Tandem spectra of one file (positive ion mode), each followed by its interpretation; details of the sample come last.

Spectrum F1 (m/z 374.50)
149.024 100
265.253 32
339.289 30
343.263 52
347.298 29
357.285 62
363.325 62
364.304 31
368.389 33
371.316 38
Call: Reads as siloxane background ion. This scan alone may not settle the call. It comes off at 22.3 min.

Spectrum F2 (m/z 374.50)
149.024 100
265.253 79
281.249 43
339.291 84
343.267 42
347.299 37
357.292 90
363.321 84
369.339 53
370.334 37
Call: Reads as siloxane background ion. This scan alone may not settle the call. It comes off at 22.3 min.

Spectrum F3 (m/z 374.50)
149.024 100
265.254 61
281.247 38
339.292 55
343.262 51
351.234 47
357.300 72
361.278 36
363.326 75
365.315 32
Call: Reads as siloxane background ion. This scan alone may not settle the call. It comes off at 22.3 min.

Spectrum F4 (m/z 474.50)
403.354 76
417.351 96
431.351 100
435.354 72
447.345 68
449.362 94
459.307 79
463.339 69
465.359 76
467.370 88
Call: Reads as siloxane background ion. This scan alone may not settle the call. It comes off at 21.4 min.

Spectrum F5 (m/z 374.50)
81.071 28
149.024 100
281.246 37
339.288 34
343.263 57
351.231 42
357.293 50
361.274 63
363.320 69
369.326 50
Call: Reads as siloxane background ion. This scan alone may not settle the call. It comes off at 22.3 min.

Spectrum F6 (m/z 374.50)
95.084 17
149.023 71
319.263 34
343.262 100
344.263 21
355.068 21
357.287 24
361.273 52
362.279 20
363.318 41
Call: Reads as siloxane background ion. This scan alone may not settle the call. It comes off at 22.4 min.

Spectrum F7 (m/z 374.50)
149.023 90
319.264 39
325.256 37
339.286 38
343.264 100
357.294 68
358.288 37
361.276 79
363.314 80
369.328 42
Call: Reads as siloxane background ion. This scan alone may not settle the call. It comes off at 22.4 min.

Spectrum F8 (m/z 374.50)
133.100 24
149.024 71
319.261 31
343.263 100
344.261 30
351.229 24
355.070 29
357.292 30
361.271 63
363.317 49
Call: Reads as siloxane background ion. This scan alone may not settle the call. It comes off at 22.4 min.

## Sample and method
Organism or sample type: Homo sapiens
Mass spectrometer: TripleTOF 5600+
Material: serum
Clinical group: NASH with hepatocellular carcinoma
Method: SWATH positive mode
Title: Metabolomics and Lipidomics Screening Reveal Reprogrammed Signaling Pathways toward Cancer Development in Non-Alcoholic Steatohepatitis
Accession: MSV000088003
